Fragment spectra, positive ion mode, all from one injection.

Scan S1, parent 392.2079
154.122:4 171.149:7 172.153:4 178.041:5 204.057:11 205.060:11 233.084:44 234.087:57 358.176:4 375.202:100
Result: Tentative composition C21H31ClN3O2+. This ion alone may not settle the call. Some main peaks are unassigned, so the spectrum may be mixed. RT 4.8 min.

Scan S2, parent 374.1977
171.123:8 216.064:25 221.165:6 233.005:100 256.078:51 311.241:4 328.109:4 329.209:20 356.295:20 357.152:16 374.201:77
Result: Tentative composition C21H29ClN3O+. A better scan would help confirm this. Some main peaks are unassigned, so the spectrum may be mixed. RT 4.8 min.

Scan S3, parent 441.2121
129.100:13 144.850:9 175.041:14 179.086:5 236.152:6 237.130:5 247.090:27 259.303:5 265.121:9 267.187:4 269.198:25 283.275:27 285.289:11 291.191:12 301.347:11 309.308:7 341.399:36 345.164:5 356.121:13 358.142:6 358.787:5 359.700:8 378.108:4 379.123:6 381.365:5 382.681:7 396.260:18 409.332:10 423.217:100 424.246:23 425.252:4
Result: Tentative composition C23H29N4O5+. A better scan would help confirm this. Some main peaks are unassigned, so the spectrum may be mixed. RT 4.9 min.

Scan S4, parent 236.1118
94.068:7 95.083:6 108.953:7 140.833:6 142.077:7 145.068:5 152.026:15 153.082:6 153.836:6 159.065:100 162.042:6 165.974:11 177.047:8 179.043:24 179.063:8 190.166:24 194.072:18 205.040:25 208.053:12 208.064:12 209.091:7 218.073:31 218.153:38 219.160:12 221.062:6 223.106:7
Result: Tentative composition C9H18NO6+. RT 4.9 min.

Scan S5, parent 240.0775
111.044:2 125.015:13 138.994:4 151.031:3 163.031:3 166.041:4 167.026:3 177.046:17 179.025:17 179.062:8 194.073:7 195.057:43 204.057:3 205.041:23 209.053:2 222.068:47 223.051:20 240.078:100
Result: [M+H]+ of C12H14ClNO2, probably Hydroxynorketamine, NC1(c2ccccc2Cl)CCCC(O)C1=O. Likely class: Benzene and substituted derivatives. RT 5.0 min.
Possible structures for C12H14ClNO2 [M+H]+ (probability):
Hydroxynorketamine, NC1(c2ccccc2Cl)CCCC(O)C1=O (72%)
2-amino-2-(2-chlorophenyl)-5-hydroxycyclohexan-1-one, NC1(c2ccccc2Cl)CCC(O)CC1=O (5%)
not listed (23%)
Peak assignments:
111.044 C6H7O2+
125.015 C7H6Cl+ chlorobenzyl
138.994 C7H4ClO+
151.031 C9H8Cl+
163.031 C10H8Cl+
166.041 C9H9ClN+
167.026 C9H8ClO+
177.046 C11H10Cl+
179.025 C10H8ClO+
179.062 C11H12Cl+
194.073 C11H13ClN+
195.057 C11H12ClO+
204.057 C12H11ClN+
205.041 C12H10ClO+
222.068 C12H13ClNO+
223.051 C12H12ClO2+
240.078 C12H15ClNO2+ precursor

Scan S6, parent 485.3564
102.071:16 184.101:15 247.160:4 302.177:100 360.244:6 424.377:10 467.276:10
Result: The ion is C26H49N2O6+. A better scan would help confirm this. Some main peaks are unassigned, so the spectrum may be mixed. RT 5.1 min.

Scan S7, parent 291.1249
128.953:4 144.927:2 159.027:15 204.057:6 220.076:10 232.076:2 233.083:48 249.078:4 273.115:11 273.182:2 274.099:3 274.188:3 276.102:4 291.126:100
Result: Tentative composition C16H20ClN2O+. This ion alone may not settle the call. RT 5.1 min.
Peak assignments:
204.057 C12H11ClN+
220.076 C12H13ClN2+•
233.083 C13H14ClN2+
249.078 C13H14ClN2O+
273.115 C16H18ClN2+
274.099 C16H17ClNO+
291.126 C16H20ClN2O+ precursor

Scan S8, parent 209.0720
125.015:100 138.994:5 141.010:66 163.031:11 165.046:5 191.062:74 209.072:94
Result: Ion C12H14ClO+, likely [M+H]+ of C12H13ClO; structure open. RT 5.1 min.
Possible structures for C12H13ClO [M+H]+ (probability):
(2-chlorophenyl)-cyclopentylmethanone, O=C(c1ccccc1Cl)C1CCCC1 (5%)
2-(2-chlorophenyl)cyclohexan-1-one, O=C1CCCCC1c1ccccc1Cl (3%)
(4-chlorophenyl)-cyclopentylmethanone, O=C(c1ccc(Cl)cc1)C1CCCC1 (3%)
not listed (89%)
Peak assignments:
125.015 C7H6Cl+
138.994 C7H4ClO+
141.010 C7H6ClO+
163.031 C10H8Cl+
165.046 C10H10Cl+
191.062 C12H12Cl+
209.072 C12H14ClO+ precursor

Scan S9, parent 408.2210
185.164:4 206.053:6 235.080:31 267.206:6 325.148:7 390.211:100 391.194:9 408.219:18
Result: Tentative composition C22H33ClN3O2+. What was isolated is the M+2 isotope of that ion. RT 5.3 min.

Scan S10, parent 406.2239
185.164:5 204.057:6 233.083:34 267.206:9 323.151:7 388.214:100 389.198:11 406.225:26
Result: Ion C22H33ClN3O2+, likely [M+H]+ of C22H32ClN3O2; structure open. RT 5.4 min.
Peak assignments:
185.164 C10H21N2O+
204.057 C12H11ClN+
233.083 C13H14ClN2+
267.206 C15H27N2O2+
323.151 C17H24ClN2O2+
388.214 C22H31ClN3O+
389.198 C22H30ClN2O2+
406.225 C22H33ClN3O2+ precursor

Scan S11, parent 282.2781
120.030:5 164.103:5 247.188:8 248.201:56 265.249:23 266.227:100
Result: Tentative composition C18H36NO+. Some main peaks are unassigned, so the spectrum may be mixed. RT 5.5 min.

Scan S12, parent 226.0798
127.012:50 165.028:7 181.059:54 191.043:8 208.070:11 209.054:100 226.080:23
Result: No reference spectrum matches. No confident formula. Losses from the precursor: NH3 to 209.054, H2O to 208.070, CH3NO to 181.059. RT 5.6 min.

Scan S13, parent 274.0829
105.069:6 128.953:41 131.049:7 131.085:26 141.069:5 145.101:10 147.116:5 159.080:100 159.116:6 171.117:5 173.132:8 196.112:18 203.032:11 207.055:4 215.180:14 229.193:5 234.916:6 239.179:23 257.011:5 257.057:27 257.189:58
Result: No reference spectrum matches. No confident formula. Losses from the precursor: NH3 to 257.057. By mass alone: 131.085 C10H11+. RT 5.6 min.

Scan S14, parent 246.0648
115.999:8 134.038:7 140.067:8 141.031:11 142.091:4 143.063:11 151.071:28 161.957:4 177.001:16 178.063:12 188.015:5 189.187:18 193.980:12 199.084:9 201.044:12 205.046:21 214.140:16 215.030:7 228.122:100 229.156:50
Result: Tentative composition C12H14ClNNaO+. This ion alone may not settle the call. Some main peaks are unassigned, so the spectrum may be mixed. RT 5.7 min.

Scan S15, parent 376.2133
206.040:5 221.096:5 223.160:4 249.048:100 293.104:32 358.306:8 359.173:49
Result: Tentative composition C21H31ClN3O+. A better scan would help confirm this. Some main peaks are unassigned, so the spectrum may be mixed. RT 5.7 min.

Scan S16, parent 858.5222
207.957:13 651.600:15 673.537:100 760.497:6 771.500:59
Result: Ion C46H78NNaO10P+, likely [M+Na]+ of C46H78NO10P; structure open. A better scan would help confirm this. RT 5.7 min.

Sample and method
Sample origin: Mus musculus
MS platform: LTQ Orbitrap Velos
Study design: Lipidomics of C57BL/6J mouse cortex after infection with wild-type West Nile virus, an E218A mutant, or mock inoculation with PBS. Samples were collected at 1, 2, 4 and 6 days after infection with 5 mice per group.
Time: 1 days
Strain: C57BL/6J
Method: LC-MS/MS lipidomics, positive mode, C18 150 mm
Material: brain cortex
Treatment: West Nile virus E218A mutant
Extract: MPLEx chloroform/methanol, lipid phase
Data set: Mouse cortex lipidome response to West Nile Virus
Keywords: omics, lipidomics, WNV
